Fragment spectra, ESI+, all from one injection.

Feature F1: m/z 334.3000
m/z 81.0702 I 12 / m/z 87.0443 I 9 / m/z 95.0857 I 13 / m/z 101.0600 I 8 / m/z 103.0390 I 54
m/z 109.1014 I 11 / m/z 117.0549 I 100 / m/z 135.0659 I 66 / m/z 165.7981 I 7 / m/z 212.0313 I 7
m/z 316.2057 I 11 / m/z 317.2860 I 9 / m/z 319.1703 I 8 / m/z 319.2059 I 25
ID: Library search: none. Formula: undetermined. Low-mass fragments fit 117.0549 C5H9O3+, 109.1014 C8H13+, 103.0390 C4H7O3+, 101.0600 C5H9O2+, 95.0857 C7H11+, 87.0443 C4H7O2+, 81.0702 C6H9+. tR 11.4 min.

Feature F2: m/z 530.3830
m/z 89.0599 I 49 = C4H9O2+ / m/z 95.0855 I 4 = C7H11+ / m/z 98.9843 I 8 = H4O4P+ / m/z 101.0962 I 7 = C6H13O+ / m/z 131.1069 I 61 = C7H15O2+
m/z 145.1225 I 33 = C8H17O2+ / m/z 187.0374 I 11 = C4H12O6P+ / m/z 243.0996 I 100 = C8H20O6P+ / m/z 373.1986 I 15 = C15H34O8P+ loss of C10H23N / m/z 447.3460 I 4
ID: Best ion formula, uncertain: C25H57NO8P+. This ion alone may not settle the call. tR 11.2 min.

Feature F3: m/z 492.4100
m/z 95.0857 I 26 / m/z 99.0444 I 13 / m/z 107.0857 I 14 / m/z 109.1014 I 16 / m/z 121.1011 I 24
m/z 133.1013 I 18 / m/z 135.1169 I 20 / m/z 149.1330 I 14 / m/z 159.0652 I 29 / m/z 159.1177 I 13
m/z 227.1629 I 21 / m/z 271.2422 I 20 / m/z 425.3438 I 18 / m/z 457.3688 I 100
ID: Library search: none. Formula: undetermined. Low-mass fragments fit 159.1177 C12H15+, 149.1330 C11H17+, 135.1169 C10H15+, 133.1013 C10H13+, 121.1011 C9H13+, 109.1014 C8H13+, 107.0857 C8H11+, 99.0444 C5H7O2+, 95.0857 C7H11+. tR 11.7 min.

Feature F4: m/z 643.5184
m/z 79.0545 I 11 = C6H7+ / m/z 81.0701 I 16 = C6H9+ / m/z 83.0857 I 11 = C6H11+ / m/z 91.0543 I 10 = C7H7+ / m/z 93.0699 I 8 = C7H9+
m/z 94.0652 I 8 = C6H8N+ / m/z 95.0856 I 17 = C7H11+ / m/z 97.1013 I 8 = C7H13+ / m/z 117.0547 I 9 / m/z 119.0857 I 10 = C9H11+
m/z 262.2531 I 74 = C18H32N+ / m/z 280.2635 I 37 = C18H34NO+ / m/z 500.4832 I 100 = C34H62NO+ loss of C2H10NO4P / m/z 518.4938 I 98 = C34H64NO2+ loss of C2H8NO3P
ID: C36H72N2O5P+; most likely C36H71N2O5P as [M+H]+. No structure assigned. tR 10.5 min.
Chance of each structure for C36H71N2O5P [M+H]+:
- 0.46 CCCCCCCCCC=CCCC=CC(O)C(COP(=O)(O)CCN)NC(=O)CCCCCCCCCCCCCCC
- 0.54 something else

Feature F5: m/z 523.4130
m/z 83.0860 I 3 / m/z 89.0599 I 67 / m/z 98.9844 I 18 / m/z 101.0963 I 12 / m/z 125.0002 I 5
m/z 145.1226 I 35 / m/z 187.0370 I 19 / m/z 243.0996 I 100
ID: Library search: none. Candidate ion formulas, none certain: C28H60O6P+ (score 0.77, explains 97%); C33H56NaO3+ (score 0.21, explains 97%). The first would be C28H59O6P as [M+H]+. Assuming C28H60O6P+: main product ions: 243.0996 C8H20O6P+, 187.0370 C4H12O6P+, 145.1226 C8H17O2+, 125.0002 C2H6O4P+, 101.0963 C6H13O+, 98.9844 H4O4P+. tR 12.9 min.

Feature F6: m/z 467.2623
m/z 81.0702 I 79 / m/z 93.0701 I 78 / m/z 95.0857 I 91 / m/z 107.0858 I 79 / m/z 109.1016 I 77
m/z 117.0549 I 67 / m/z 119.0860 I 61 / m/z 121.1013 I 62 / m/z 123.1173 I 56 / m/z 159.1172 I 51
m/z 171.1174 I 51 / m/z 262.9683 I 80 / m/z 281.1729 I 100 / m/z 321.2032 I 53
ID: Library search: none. Formula: undetermined. Mass differences fit C6H10O4 to 321.2032. Low-mass fragments fit 171.1174 C13H15+, 159.1172 C12H15+, 123.1173 C9H15+, 121.1013 C9H13+, 119.0860 C9H11+, 117.0549 C5H9O3+, 109.1016 C8H13+, 107.0858 C8H11+, 95.0857 C7H11+, 93.0701 C7H9+, 81.0702 C6H9+. tR 10.5 min.

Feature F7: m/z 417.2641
m/z 81.0702 I 33 = C6H9+ / m/z 83.0858 I 55 = C6H11+ / m/z 93.0700 I 40 = C7H9+ / m/z 95.0856 I 58 = C7H11+ / m/z 181.1015 I 45 = C14H13+
m/z 195.1176 I 38 = C15H15+ / m/z 199.1123 I 51 = C14H15O+ / m/z 211.1122 I 34 = C15H15O+ / m/z 267.1384 I 69 / m/z 283.2053 I 34 = C20H27O+ loss of C5H10O4
m/z 293.1898 I 49 / m/z 311.2009 I 100 = C21H27O2+ loss of C4H10O3 / m/z 343.2276 I 79 = C22H31O3+ loss of C3H6O2 / m/z 367.2279 I 54 = C24H31O3+ loss of CH6O2
ID: Best ion formula, uncertain: C25H37O5+. tR 10.8 min.

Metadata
Source given for the study: environmental samples
MS platform: Q Exactive
Sample: extract: solid-phase extraction (PPL); material: reef seawater dissolved organic matter (PPL extract); setting: coral reef, Moorea
Dataset: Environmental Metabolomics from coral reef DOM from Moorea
